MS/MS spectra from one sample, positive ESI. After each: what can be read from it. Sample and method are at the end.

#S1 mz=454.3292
+++ [>25%]: [104.107 [C5H14NO+]]
++ [5-25%]: [86.097 [C5H12N+] 125.000 [C2H6O4P+] 184.073 [C5H15NO4P+] 454.335 [precursor]]
+ [<5%]: [81.071 93.071 95.086 105.070 107.086 [C8H11+] 109.102 [C8H13+] 119.086 123.117 133.102 135.081 145.101 159.117 169.102 171.117 211.111 299.258 419.208]
ID: Likely the lipid LPC O-14:0 (C22H48NO6P, [M+H]+). RT = 9.8 min

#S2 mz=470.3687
+++ [>25%]: [89.060 [C4H9O2+] 133.086 [C6H13O3+]]
++ [5-25%]: [81.071 [C6H9+] 85.065 [C5H9O+] 85.102 [C6H13+] 93.070 [C7H9+] 95.086 [C7H11+] 105.070 [C8H9+] 107.086 [C8H11+] 109.102 [C8H13+] 119.086 [C9H11+] 121.102 [C9H13+] 133.101 [C10H13+] 135.081 [C9H11O+] 147.117 [C11H15+] 157.101 161.096 [C11H13O+] 171.117 [C13H15+] 177.112 [C8H17O4+] 221.135 327.201 453.342 [C23H49O8+]]
ID: Tentatively CCCCCCCCCOCCOCCOCCOCCOCCOCCOCCO or a related isomer (C23H48O8, [M+NH4]+). RT = 10.0 min.
Ranked candidates for C23H48O8 [M+NH4]+: CCCCCCCCCOCCOCCOCCOCCOCCOCCOCCO: 0.22; none of these: 0.78

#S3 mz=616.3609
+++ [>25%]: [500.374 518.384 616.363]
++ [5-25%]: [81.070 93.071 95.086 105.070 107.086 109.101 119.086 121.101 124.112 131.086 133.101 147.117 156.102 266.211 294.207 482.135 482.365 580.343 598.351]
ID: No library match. Tentative formulas, best first: C31H55NO9P+ (92% of fragment height). The first would be C31H54NO9P as [M+H]+. Under C31H55NO9P+: fragments: 598.351 C31H53NO8P+, 580.343 C31H51NO7P+, 518.384 C31H52NO5+, 294.207 C17H28NO3+, 266.211 C16H28NO2+, 156.102 C8H14NO2+, 147.117 C11H15+, 133.101 C10H13+, 131.086 C10H11+, 124.112 C8H14N+, 121.101 C9H13+, 119.086 C9H11+, 109.101 C8H13+, 107.086 C8H11+, 105.070 C8H9+, 95.086 C7H11+, 93.071 C7H9+, 81.070 C6H9+. Mass differences fit H2O to 598.351, 2 H2O to 580.343, H3PO4 to 518.384. RT = 10.0 min

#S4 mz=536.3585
+++ [>25%]: [104.107 [C5H14NO+] 536.357 [precursor]]
++ [5-25%]: [91.055 [C7H7+] 93.070 [C7H9+] 95.049 [C6H7O+] 95.086 [C7H11+] 99.045 [C5H7O2+] 107.086 [C8H11+] 109.102 [C8H13+] 119.086 [C9H11+] 121.101 [C9H13+] 131.086 [C10H11+] 132.102 [C6H14NO2+] 133.101 [C10H13+] 135.081 [C9H11O+] 145.101 147.117 [C11H15+] 157.101 159.117 [C12H15+] 161.097 [C11H13O+] 173.097 175.112 [C12H15O+]]
ID: [M+H]+ of C30H49NO7; probably LDGCC 20:5, CCC=CCC=CCC=CCC=CCC=CCCCC(=O)OCC(O)COC(OCC[N+](C)(C)C)C(=O)[O-] or a near isomer. RT = 9.9 min.
Ranked candidates for C30H49NO7 [M+H]+: LDGCC 20:5, CCC=CCC=CCC=CCC=CCC=CCCCC(=O)OCC(O)COC(OCC[N+](C)(C)C)C(=O)[O-]: 0.23; none of these: 0.77

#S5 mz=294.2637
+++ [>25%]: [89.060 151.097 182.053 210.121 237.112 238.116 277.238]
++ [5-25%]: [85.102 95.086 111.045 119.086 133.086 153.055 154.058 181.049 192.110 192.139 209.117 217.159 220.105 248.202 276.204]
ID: Likely formula C15H32O4 ([M+NH4]+, ion C15H36NO4+). Much of the strong signal is not assigned to this ion. RT = 10.0 min

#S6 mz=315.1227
+++ [>25%]: [149.060 [C9H9O2+]]
++ [5-25%]: [105.034 [C7H5O+] 269.190 297.185]
+ [<5%]: [81.071 95.086 107.086 109.102 119.086 133.101 [C10H13+] 145.101 157.101 159.117 171.117 199.112 209.133 [C16H17+] 213.128 241.122 255.138 255.175 269.154 297.149]
ID: [M+H]+ of C18H18O5; probably Diethylene glycol dibenzoate, O=C(OCCOCCOC(=O)c1ccccc1)c1ccccc1 or a near isomer. RT = 9.9 min.
Ranked candidates for C18H18O5 [M+H]+: Diethylene glycol dibenzoate, O=C(OCCOCCOC(=O)c1ccccc1)c1ccccc1: 0.30; none of these: 0.70

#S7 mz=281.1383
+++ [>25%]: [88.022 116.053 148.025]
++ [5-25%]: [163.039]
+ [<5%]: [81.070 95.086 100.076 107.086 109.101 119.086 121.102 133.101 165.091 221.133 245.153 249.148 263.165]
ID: Likely formula C15H20O5 ([M+H]+, ion C15H21O5+). Much of the strong signal is not assigned to this ion. RT = 9.8 min

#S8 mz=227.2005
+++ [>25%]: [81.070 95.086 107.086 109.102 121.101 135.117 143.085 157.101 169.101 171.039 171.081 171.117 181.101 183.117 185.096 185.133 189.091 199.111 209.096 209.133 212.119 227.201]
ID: Ion formula C14H27O2+; adduct and structure open. RT = 10.0 min

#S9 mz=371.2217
+++ [>25%]: [268.263 371.223 [precursor]]
++ [5-25%]: [81.071 [C6H9+] 95.086 [C7H11+] 107.086 [C8H11+] 109.065 [C7H9O+] 109.102 [C8H13+] 119.086 [C9H11+] 121.101 [C9H13+] 131.086 [C10H11+] 133.101 [C10H13+] 145.102 157.101 159.117 [C12H15+] 161.096 [C11H13O+] 171.117 [C13H15+] 197.133 [C15H17+] 213.128 [C15H17O+] 223.149 [C17H19+] 311.164 353.180 353.208]
ID: Ion formula C23H31O4+; adduct and structure open. RT = 9.8 min

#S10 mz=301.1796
+++ [>25%]: [101.060 [C5H9O2+] 129.055 [C6H9O3+] 191.107 [C12H15O2+] 241.100 269.094 301.180 [precursor]]
++ [5-25%]: [95.086 [C7H11+] 107.086 [C8H11+] 121.102 [C9H13+] 133.101 [C10H13+] 135.081 [C9H11O+] 145.101 157.101 159.117 [C12H15+] 171.117 [C13H15+] 199.052 205.123 [C13H17O2+] 241.122 [C16H17O2+] 241.158 255.175 [C18H23O+] 283.134 283.169 [C19H23O2+]]
ID: Ion formula C19H25O3+; adduct and structure open. RT = 10.0 min

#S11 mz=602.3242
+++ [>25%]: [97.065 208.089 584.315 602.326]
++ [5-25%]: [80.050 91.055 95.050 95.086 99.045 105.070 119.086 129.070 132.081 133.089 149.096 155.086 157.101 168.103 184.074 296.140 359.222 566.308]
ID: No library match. Tentative formulas, best first: C35H44N3O6+ (96% of fragment height). Mass differences fit H2O to 584.315. Low-mass fragments fit 155.086 C12H11+, 132.081 C9H10N+, 129.070 C10H9+, 119.086 C9H11+, 105.070 C8H9+, 99.045 C5H7O2+, 97.065 C6H9O+, 95.086 C7H11+, 95.050 C6H7O+, 91.055 C7H7+, 80.050 C5H6N+. RT = 9.9 min

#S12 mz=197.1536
+++ [>25%]: [141.055 141.091 [C8H13O2+] 197.154 [precursor]]
++ [5-25%]: [81.070 [C6H9+] 83.050 [C5H7O+] 95.049 [C6H7O+] 95.086 [C7H11+] 97.029 [C5H5O2+] 107.086 [C8H11+] 109.102 [C8H13+] 123.044 123.081 [C8H11O+] 133.102 [C10H13+] 135.117 [C10H15+] 137.096 [C9H13O+] 151.113 [C10H15O+] 153.139 161.096 169.102 179.106 182.110]
+ [<5%]: [105.070 [C8H9+]]
ID: Likely formula C12H20O2 ([M+H]+, ion C12H21O2+). RT = 9.9 min

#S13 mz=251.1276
+++ [>25%]: [149.023 [C8H5O3+]]
++ [5-25%]: [177.055 [C10H9O3+] 233.153]
+ [<5%]: [81.070 95.086 107.086 133.101 135.117 145.101 149.096 159.117 219.137]
ID: Likely formula C14H18O4 ([M+H]+, ion C14H19O4+). Class: Benzene and substituted derivatives. RT = 10.1 min.
Ranked candidates for C14H18O4 [M+H]+: 2-O-butyl 1-O-ethyl benzene-1,2-dicarboxylate, CCCCOC(=O)c1ccccc1C(=O)OCC: 0.30; 1-O-ethyl 2-O-(2-methylpropyl) benzene-1,2-dicarboxylate, CCOC(=O)c1ccccc1C(=O)OCC(C)C: 0.04; none of these: 0.66

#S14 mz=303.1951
+++ [>25%]: [101.060 [C5H9O2+] 109.102 [C8H13+] 129.055 [C6H9O3+] 191.107 [C12H15O2+] 243.097 243.137 257.190 [C18H25O+] 271.092 285.185 [C19H25O2+] 303.196 [precursor]]
++ [5-25%]: [107.086 [C8H11+] 119.086 [C9H11+] 133.101 [C10H13+] 145.101 157.101 159.117 [C12H15+] 171.117 [C13H15+] 185.132 [C14H17+] 187.112 [C13H15O+] 227.220 229.122 [C15H17O2+] 243.174 [C17H23O+]]
ID: Ion formula C19H27O3+; adduct and structure open. RT = 10.0 min

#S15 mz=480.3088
+++ [>25%]: [93.070 [C7H9+] 95.086 [C7H11+] 104.108 [C5H14NO+] 105.071 [C8H9+] 119.086 [C9H11+] 121.102 [C9H13+] 311.258 [C19H35O3+]]
++ [5-25%]: [81.071 [C6H9+] 86.097 [C5H12N+] 107.086 [C8H11+] 109.065 [C7H9O+] 109.102 [C8H13+] 123.117 [C9H15+] 133.102 [C10H13+] 135.081 [C9H11O+] 149.097 [C10H13O+] 157.102 163.112 [C11H15O+] 170.058 [C4H13NO4P+] 184.074 [C5H15NO4P+] 187.112 [C13H15O+] 431.206]
ID: Likely formula C23H46NO7P ([M+H]+, ion C23H47NO7P+). Class: Glycerophospholipids. RT = 9.9 min.
Ranked candidates for C23H46NO7P [M+H]+: CCCCCCC=CCCCCCCCC(=O)OCC(O)COP(=O)(O)OCCN(C)C (in silico): 0.13; none of these: 0.87

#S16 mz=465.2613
+++ [>25%]: [155.011 [C3H8O5P+] 311.258 [C19H35O3+]]
++ [5-25%]: [79.055 [C6H7+] 81.071 [C6H9+] 83.086 [C6H11+] 93.070 [C7H9+] 95.086 [C7H11+] 97.102 [C7H13+] 98.985 [H4O4P+] 107.086 [C8H11+] 109.101 [C8H13+] 119.086 [C9H11+] 121.101 [C9H13+] 123.117 [C9H15+] 135.117 [C10H15+] 149.133 [C11H17+] 219.210 237.221 [C16H29O+] 447.253 [C22H40O7P+]]
+ [<5%]: [137.000 [C3H6O4P+] 137.133 [C10H17+] 145.102]
ID: Tentative composition C22H42O8P+. RT = 10.1 min

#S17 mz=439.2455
+++ [>25%]: [155.010 [C3H8O5P+] 285.242 [C17H33O3+]]
++ [5-25%]: [81.070 [C6H9+] 85.102 [C6H13+] 95.086 [C7H11+] 98.985 [H4O4P+] 105.071 [C8H9+] 107.086 [C8H11+] 109.065 [C7H9O+] 109.101 [C8H13+] 119.086 [C9H11+] 121.065 [C8H9O+] 121.101 [C9H13+] 123.081 [C8H11O+] 123.117 [C9H15+] 133.102 [C10H13+] 145.101 147.081 [C10H11O+] 157.101 159.117 [C12H15+] 173.096 421.237 [C20H38O7P+]]
ID: Likely the lipid LPG 14:0 (C20H41O9P, [M+H-H2O]+). RT = 9.9 min

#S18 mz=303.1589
+++ [>25%]: [81.070 [C6H9+] 95.086 [C7H11+] 107.086 [C8H11+] 109.102 [C8H13+] 119.086 [C9H11+] 133.101 [C10H13+] 157.101 159.117 [C12H15+] 183.117 [C14H15+] 187.112 [C13H15O+] 197.132 [C15H17+] 201.127 215.143 [C15H19O+] 225.127 [C16H17O+] 229.122 [C15H17O2+] 243.138 [C16H19O2+] 243.174 257.190 271.133 [C17H19O3+] 285.149 [C18H21O3+] 285.185 303.159 [precursor]]
ID: Ion formula C18H23O4+; adduct and structure open. RT = 10.0 min

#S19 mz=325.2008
+++ [>25%]: [209.117 [C12H17O3+] 237.112 [C13H17O4+]]
++ [5-25%]: [111.044 [C6H7O2+] 153.055 [C8H9O3+] 181.050 [C9H9O4+] 191.107 [C12H15O2+] 269.138 [C14H21O5+] 293.175 [C17H25O4+]]
+ [<5%]: [115.039 181.122 219.102 251.128 325.203 [precursor]]
ID: Likely formula C18H28O5 ([M+H]+, ion C18H29O5+). RT = 10.1 min

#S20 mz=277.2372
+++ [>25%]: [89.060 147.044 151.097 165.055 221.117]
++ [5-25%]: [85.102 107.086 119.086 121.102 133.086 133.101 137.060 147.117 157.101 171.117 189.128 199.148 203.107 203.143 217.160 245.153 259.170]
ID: Tentatively 2-[2-(2-nonoxyethoxy)ethoxy]ethanol, CCCCCCCCCOCCOCCOCCO (C15H32O4, [M+H]+). RT = 10.0 min

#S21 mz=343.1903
+++ [>25%]: [282.279 343.190 [precursor]]
++ [5-25%]: [81.071 [C6H9+] 95.086 [C7H11+] 107.086 [C8H11+] 109.101 [C8H13+] 119.086 [C9H11+] 121.101 [C9H13+] 133.101 [C10H13+] 145.101 159.116 [C12H15+] 223.149 [C17H19+] 269.154 [C18H21O2+] 276.167 280.199 283.133 [C18H19O3+] 283.169 297.185 [C20H25O2+] 311.164 [C20H23O3+] 325.180 [C21H25O3+] 325.216 326.306]
ID: Ion formula C21H27O4+; adduct and structure open. RT = 10.0 min

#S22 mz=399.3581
+++ [>25%]: [130.086 [C6H12NO2+] 228.196 [C13H26NO2+] 399.358 [precursor]]
++ [5-25%]: [95.086 [C7H11+] 119.086 [C9H11+] 325.321]
+ [<5%]: [81.070 [C6H9+] 95.049 [C6H7O+] 105.070 107.086 [C8H11+] 109.065 [C7H9O+] 109.102 [C8H13+] 116.071 [C5H10NO2+] 121.101 [C9H13+] 133.101 [C10H13+] 135.080 157.101 159.116 171.117 [C13H15+] 185.132 381.205 381.243]
ID: Likely formula C23H46N2O3 ([M+H]+, ion C23H47N2O3+). RT = 10.0 min

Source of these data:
Source given for the study: environmental samples
MS platform: Q Exactive
Preparation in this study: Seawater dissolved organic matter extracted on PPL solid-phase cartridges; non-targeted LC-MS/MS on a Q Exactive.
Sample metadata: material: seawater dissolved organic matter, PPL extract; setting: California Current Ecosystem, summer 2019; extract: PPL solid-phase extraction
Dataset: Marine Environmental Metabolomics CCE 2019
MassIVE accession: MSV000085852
